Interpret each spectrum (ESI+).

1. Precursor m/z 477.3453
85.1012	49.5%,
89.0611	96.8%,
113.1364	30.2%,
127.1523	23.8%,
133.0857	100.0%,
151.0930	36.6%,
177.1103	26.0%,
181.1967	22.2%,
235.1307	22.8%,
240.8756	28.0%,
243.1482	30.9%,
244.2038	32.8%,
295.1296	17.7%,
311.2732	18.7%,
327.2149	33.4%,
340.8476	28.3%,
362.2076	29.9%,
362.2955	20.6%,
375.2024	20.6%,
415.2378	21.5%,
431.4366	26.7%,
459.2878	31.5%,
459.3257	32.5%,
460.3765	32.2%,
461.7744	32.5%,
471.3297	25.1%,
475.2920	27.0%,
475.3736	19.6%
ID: Low-mass fragments fit 89.0611 C4H9O2+, 85.1012 C6H13+. Often a marker: 89.0611 (polyethylene glycol unit); isomers are possible. Elutes at 500 s.

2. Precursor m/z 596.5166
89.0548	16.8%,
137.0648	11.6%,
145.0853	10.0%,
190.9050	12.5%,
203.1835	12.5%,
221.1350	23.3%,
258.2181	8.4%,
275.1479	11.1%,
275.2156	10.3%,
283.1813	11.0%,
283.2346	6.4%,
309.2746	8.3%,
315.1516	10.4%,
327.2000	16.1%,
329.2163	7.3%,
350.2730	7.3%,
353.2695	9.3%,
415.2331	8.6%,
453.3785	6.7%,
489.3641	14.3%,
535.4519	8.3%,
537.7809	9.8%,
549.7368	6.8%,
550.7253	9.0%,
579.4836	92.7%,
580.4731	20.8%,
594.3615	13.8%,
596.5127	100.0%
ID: Best ion formula, uncertain: C32H70NO8+. This scan alone may not settle the call. (p = 0.77). Elutes at 511 s.
Peak formulas, by exact mass: 145.0853: C7H13O3+ | 275.1479: C13H23O6+ | 327.2000: C14H31O8+ | 535.4519: C30H63O7+ loss of C2H7NO | 579.4836: C32H67O8+ loss of NH3 | 580.4731: C31H66NO8+ loss of CH4 | 596.5127: C32H70NO8+ precursor

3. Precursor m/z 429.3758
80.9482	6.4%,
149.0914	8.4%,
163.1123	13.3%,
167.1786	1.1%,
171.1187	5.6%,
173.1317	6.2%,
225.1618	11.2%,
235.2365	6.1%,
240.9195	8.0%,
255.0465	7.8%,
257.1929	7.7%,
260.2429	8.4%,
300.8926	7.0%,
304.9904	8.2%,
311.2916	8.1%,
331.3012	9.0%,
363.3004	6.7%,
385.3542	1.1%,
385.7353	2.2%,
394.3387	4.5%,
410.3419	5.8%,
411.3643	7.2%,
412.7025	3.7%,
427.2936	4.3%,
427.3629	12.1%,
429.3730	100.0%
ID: Best ion formula, uncertain: C29H49O2+. This scan alone may not settle the call. Elutes at 514 s.

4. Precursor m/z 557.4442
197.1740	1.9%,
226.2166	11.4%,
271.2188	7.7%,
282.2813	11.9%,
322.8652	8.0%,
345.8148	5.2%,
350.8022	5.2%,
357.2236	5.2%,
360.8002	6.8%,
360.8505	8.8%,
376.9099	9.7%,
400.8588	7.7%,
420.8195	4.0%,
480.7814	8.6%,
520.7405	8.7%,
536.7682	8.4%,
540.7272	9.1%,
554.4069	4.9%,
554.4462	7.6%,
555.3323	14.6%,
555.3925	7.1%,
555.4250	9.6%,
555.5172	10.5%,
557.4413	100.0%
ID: Best ion formula, uncertain: C30H62NaO7+. This ion alone may not settle the call. Elutes at 515 s.

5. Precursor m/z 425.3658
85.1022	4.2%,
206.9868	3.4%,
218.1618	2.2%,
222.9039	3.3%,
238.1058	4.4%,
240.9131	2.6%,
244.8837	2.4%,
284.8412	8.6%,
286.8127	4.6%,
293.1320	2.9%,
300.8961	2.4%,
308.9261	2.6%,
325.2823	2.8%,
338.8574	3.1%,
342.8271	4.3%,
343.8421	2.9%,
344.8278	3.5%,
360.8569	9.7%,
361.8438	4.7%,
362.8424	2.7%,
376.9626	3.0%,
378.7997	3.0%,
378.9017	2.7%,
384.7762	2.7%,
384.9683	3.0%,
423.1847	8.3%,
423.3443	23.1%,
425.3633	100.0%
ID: Best ion formula, uncertain: C24H50NaO4+. This ion alone may not settle the call. Elutes at 516 s.

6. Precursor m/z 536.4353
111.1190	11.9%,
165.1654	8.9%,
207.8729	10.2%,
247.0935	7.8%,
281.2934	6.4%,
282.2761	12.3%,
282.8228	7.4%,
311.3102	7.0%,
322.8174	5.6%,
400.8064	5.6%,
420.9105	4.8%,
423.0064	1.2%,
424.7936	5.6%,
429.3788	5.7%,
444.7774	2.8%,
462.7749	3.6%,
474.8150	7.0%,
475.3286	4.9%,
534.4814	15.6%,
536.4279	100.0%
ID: Best ion formula, uncertain: C30H59NNaO5+. This ion alone may not settle the call. Elutes at 516 s.

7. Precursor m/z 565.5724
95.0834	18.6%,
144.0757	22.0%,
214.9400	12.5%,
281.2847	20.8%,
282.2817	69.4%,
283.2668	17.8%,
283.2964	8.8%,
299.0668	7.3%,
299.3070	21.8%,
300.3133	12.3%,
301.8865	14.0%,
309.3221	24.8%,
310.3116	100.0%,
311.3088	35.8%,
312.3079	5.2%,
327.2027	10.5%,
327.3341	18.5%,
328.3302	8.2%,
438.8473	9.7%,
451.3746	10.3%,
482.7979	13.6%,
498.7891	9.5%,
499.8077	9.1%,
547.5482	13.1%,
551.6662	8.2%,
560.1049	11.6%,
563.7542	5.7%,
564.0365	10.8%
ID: [M+H]+ of C36H72N2O2; a weak lead is N-[2-(hexadecanoylamino)ethyl]octadecanamide, CCCCCCCCCCCCCCCCCC(=O)NCCNC(=O)CCCCCCCCCCCCCCC or something close to it. This scan alone may not settle the call. (p = 0.68). Elutes at 518 s.
Ranked candidates for C36H72N2O2 [M+H]+: N-[2-(hexadecanoylamino)ethyl]octadecanamide, CCCCCCCCCCCCCCCCCC(=O)NCCNC(=O)CCCCCCCCCCCCCCC (68%) | not listed (32%)
Peak formulas, by exact mass: 281.2847: C19H37O+ | 282.2817: C18H36NO+ | 283.2668: C18H35O2+ | 299.3070: C18H39N2O+ | 310.3116: C20H40NO+ | 311.3088: C19H39N2O+ | 327.3341: C20H43N2O+

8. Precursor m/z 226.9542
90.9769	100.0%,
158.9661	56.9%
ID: Reads as salt cluster ion (C3HO4F3Na3+). This scan alone may not settle the call. (p = 0.94). Elutes at 521 s.

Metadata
Sample origin: Homo sapiens
Mass spectrometer: maXis
Sample metadata: extract: ethanol-water 1:1; method: C18 reverse phase, ESI positive, maXis; clinical group: healthy; material: facial skin swab
Data set: Shiseido skin samples
